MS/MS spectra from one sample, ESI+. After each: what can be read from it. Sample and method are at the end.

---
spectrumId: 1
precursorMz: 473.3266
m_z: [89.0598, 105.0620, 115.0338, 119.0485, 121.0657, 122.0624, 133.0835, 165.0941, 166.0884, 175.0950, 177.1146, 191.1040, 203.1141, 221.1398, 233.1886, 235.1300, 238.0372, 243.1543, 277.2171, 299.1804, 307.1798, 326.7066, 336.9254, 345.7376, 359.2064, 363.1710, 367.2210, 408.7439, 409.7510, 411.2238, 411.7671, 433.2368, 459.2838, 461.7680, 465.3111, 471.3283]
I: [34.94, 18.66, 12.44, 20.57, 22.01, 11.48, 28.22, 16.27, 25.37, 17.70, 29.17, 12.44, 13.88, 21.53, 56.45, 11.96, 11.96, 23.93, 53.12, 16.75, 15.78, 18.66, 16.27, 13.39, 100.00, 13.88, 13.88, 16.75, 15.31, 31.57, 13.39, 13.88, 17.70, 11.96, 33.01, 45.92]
Tentative composition C26H47O7+. What was isolated is the M+2 isotope of that ion. It comes off at 11.3 min.

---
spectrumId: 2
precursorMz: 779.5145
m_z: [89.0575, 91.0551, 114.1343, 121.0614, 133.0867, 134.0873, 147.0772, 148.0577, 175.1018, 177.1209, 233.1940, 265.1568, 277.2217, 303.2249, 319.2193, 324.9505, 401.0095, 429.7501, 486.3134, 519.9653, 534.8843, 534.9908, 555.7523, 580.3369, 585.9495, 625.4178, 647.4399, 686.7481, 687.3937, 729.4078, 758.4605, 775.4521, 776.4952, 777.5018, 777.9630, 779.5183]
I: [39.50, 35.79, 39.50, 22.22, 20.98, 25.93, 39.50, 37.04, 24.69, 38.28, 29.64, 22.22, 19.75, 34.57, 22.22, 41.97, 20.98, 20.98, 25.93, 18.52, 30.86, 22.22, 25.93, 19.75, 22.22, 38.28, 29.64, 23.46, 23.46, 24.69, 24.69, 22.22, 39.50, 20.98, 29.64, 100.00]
Tentative composition C40H75O14+. Another ion of the same compound would help confirm this. Much of the strong signal is not assigned to this ion. It comes off at 10.3 min.

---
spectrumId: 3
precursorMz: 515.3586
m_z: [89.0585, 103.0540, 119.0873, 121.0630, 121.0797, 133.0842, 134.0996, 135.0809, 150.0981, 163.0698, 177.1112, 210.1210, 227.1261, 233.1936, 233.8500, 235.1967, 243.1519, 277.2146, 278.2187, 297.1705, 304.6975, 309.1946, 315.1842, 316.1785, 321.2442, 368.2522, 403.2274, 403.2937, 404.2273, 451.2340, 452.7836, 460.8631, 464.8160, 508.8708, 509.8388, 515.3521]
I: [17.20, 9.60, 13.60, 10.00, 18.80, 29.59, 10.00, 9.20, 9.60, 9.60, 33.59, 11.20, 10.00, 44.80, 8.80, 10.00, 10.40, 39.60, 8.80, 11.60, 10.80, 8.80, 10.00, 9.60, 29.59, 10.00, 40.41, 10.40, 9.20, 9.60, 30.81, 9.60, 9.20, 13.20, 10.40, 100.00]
Tentative composition C28H51O8+. It comes off at 10.5 min.

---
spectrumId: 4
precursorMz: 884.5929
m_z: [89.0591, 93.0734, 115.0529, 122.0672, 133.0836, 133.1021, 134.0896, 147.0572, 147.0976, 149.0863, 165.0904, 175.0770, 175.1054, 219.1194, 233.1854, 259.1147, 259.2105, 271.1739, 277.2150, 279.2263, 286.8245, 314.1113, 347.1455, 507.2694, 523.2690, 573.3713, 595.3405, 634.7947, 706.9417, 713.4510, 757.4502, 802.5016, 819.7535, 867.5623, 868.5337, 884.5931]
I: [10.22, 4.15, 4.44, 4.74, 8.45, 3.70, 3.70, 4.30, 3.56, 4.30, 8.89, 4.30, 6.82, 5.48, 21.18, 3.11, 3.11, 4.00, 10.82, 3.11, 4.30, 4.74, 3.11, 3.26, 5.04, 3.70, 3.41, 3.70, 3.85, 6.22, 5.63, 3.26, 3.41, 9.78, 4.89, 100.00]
Neutral losses: NH3 to 867.5623. By mass alone: 89.0591 C4H9O2+. Possible markers: 89.0591 (polyethylene glycol unit). It comes off at 10.7 min.

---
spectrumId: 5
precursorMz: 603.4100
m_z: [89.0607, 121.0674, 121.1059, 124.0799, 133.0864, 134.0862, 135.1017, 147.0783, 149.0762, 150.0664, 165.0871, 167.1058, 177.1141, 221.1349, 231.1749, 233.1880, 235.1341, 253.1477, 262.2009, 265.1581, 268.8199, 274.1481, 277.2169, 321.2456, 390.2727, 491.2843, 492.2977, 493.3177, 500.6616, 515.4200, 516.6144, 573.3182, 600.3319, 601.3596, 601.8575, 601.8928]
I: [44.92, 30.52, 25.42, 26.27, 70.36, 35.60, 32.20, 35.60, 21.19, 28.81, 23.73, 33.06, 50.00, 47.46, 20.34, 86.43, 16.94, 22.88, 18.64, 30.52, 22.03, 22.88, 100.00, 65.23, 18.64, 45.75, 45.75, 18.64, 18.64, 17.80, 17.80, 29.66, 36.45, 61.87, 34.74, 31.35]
Tentative composition C32H59O10+. It comes off at 11.4 min.

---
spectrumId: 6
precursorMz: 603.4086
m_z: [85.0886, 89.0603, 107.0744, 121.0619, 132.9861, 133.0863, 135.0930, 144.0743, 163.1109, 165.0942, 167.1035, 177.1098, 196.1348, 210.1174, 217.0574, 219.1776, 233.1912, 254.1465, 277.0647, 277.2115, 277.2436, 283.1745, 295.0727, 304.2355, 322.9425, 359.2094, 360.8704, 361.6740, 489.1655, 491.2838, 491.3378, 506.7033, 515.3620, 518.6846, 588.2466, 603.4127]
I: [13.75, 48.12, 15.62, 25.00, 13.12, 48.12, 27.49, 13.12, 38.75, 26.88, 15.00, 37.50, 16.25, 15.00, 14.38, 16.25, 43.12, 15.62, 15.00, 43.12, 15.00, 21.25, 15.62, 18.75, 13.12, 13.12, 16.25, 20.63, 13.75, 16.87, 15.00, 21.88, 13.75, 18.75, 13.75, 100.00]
Tentative composition C32H59O10+. Much of the strong signal is not assigned to this ion. It comes off at 10.9 min.

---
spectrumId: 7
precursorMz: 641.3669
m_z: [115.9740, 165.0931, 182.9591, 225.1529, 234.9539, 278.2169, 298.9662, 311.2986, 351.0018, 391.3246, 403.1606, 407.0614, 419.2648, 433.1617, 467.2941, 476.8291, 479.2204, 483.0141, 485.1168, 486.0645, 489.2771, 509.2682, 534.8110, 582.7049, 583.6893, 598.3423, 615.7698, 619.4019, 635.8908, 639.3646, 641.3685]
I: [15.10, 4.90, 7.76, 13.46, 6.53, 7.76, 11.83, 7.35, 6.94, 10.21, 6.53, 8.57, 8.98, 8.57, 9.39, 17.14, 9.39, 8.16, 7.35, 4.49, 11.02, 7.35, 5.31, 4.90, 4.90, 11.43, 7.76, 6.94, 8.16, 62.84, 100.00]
Tentative composition C32H58KO10+. Another ion of the same compound would help confirm this. It comes off at 10.6 min.

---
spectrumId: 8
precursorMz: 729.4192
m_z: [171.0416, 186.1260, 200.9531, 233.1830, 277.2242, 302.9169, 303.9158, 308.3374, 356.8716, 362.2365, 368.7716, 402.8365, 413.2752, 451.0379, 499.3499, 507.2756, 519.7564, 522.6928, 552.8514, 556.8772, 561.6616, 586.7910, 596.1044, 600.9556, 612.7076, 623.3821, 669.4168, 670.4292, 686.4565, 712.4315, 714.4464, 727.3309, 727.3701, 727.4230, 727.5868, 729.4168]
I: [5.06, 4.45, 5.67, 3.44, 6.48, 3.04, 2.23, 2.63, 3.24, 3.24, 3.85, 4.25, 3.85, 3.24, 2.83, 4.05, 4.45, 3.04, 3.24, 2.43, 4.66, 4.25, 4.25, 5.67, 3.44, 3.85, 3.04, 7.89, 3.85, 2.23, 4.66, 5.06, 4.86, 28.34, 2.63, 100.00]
Ion formula C36H66KO12+; adduct and structure open. Another ion of the same compound would help confirm this. It comes off at 11.5 min.

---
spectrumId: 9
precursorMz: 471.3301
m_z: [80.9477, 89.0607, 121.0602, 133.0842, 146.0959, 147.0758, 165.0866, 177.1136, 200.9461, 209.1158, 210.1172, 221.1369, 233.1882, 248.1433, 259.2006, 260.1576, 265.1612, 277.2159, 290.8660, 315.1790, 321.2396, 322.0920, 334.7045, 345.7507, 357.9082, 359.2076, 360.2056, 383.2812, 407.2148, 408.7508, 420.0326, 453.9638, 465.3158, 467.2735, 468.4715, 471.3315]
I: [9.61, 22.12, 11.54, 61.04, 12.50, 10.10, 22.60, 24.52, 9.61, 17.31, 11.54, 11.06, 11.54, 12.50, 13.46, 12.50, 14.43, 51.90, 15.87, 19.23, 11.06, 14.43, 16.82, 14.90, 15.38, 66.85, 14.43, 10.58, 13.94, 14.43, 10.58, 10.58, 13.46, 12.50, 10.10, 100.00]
Tentative composition C26H47O7+. This scan alone may not settle the call. It comes off at 10.2 min.

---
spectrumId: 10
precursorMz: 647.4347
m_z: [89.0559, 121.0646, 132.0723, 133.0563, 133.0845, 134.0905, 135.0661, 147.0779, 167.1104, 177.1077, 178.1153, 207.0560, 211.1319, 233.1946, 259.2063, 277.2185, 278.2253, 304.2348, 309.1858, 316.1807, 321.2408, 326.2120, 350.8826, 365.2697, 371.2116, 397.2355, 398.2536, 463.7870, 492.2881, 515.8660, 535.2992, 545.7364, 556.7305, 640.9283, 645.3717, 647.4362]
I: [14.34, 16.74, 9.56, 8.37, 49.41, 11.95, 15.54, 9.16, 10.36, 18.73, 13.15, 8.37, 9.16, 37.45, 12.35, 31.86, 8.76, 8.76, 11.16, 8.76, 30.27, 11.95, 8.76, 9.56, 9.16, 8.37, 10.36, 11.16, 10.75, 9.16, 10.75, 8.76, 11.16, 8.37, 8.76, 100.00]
Tentative composition C34H63O11+. It comes off at 10.2 min.

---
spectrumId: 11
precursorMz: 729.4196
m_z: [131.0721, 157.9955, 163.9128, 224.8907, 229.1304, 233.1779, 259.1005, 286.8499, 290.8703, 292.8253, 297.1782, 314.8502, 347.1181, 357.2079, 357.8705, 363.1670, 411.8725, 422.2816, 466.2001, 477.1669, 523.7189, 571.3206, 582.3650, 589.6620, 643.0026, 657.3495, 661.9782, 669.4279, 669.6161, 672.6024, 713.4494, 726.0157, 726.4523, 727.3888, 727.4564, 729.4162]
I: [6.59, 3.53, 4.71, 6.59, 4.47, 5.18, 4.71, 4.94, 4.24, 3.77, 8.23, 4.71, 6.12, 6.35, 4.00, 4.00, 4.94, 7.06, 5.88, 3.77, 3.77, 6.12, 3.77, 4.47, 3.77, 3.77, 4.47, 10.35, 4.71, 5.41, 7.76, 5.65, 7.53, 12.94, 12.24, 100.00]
Tentative composition C36H66KO12+. Another ion of the same compound would help confirm this. It comes off at 11.2 min.

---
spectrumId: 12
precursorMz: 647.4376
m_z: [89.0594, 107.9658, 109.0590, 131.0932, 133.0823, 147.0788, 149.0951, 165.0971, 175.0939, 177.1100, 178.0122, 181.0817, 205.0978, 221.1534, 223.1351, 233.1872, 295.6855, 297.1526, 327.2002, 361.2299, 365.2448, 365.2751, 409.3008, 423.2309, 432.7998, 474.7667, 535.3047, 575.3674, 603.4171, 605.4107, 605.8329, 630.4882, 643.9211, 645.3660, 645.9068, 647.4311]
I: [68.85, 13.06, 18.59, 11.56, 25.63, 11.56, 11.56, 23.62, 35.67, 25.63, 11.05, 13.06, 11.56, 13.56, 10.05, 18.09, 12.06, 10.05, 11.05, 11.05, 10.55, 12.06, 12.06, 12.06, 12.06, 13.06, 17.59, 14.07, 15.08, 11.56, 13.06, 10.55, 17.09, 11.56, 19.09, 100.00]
Tentative composition C34H63O11+. This scan alone may not settle the call. Much of the strong signal is not assigned to this ion. It comes off at 11.4 min.

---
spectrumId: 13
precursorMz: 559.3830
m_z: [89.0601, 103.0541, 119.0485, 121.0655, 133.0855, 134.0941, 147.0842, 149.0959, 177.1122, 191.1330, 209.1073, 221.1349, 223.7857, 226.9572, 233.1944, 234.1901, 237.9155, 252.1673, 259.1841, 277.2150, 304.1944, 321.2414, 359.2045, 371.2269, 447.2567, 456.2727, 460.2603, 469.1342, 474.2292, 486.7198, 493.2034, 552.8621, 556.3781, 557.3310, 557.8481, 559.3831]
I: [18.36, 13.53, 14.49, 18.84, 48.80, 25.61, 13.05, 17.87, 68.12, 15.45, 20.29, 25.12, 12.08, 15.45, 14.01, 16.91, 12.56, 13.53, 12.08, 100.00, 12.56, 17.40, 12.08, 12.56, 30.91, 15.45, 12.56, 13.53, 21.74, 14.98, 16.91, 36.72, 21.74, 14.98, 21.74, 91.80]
Tentative composition C30H55O9+. This scan alone may not settle the call. It comes off at 11.5 min.

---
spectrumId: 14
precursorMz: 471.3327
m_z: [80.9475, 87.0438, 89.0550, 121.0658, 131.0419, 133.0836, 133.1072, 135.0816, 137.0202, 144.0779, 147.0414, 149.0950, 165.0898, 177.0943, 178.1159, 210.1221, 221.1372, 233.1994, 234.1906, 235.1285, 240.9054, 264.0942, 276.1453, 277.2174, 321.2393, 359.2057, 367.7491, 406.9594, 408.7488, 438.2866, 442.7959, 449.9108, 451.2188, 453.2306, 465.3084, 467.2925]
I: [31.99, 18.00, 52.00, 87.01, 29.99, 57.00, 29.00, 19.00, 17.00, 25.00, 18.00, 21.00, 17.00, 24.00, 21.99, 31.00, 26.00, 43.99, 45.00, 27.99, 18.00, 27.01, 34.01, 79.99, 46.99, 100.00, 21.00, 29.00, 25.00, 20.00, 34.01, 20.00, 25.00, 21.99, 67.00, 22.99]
Tentative composition C26H47O7+. This scan alone may not settle the call. Much of the strong signal is not assigned to this ion. It comes off at 10.6 min.

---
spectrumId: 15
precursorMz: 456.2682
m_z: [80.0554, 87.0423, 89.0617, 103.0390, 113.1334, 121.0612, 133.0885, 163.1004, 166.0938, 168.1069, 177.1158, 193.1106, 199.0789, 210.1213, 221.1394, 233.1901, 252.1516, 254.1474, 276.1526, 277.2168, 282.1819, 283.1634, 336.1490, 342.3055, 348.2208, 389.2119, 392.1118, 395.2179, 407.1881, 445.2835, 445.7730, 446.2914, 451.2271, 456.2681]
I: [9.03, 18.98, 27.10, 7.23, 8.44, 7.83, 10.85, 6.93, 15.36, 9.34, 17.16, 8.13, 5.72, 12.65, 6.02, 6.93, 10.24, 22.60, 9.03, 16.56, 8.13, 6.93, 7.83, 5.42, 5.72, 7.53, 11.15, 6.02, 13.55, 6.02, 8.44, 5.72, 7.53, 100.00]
By mass alone: 113.1334 C8H17+, 87.0423 C4H7O2+. It comes off at 10.4 min.

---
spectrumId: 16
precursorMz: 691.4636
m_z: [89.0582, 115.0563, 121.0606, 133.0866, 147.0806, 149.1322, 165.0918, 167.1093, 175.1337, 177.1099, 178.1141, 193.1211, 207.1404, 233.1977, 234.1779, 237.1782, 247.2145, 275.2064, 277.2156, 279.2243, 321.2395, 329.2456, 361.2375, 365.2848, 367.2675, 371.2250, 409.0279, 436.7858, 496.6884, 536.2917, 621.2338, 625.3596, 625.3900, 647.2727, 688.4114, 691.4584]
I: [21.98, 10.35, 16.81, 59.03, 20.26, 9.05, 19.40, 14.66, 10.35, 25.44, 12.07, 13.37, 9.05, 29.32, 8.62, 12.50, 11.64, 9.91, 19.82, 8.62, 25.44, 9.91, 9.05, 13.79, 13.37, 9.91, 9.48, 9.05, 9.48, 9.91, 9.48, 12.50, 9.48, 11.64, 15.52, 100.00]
Tentative composition C36H67O12+. Confidence 0.59. It comes off at 11.1 min.
Peak assignments: 89.0582 C4H9O2+; 133.0866 C6H13O3+; 147.0806 C10H11O+; 149.1322 C11H17+; 165.0918 C10H13O2+; 175.1337 C9H19O3+; 193.1211 C12H17O2+; 277.2156 C18H29O2+; 321.2395 C20H33O3+; 329.2456 C22H33O2+; 361.2375 C22H33O4+; 365.2848 C26H37O+; 367.2675 C18H39O7+; 371.2250 C16H35O9+; 625.3900 C34H57O10+ loss of C2H10O2; 691.4584 C36H67O12+ precursor
Chance of each structure for C36H66O12 [M+H]+: Octoxynol-11, CC(C)(C)CC(C)(C)c1ccc(OCCOCCOCCOCCOCCOCCOCCOCCOCCOCCOCCO)cc1 (0.21); CCCCCCCCc1ccc(OCCOCCOCCOCCOCCOCCOCCOCCOCCOCCOCCO)cc1 (0.19); not listed (0.60)

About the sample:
Sample origin: Citrus sinensis
MS platform: maXis 4G
Extract: ethanol (100%)
Material: leaf
Project: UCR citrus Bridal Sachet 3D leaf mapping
Tags: citrus, orange, HLB, greening, leaf
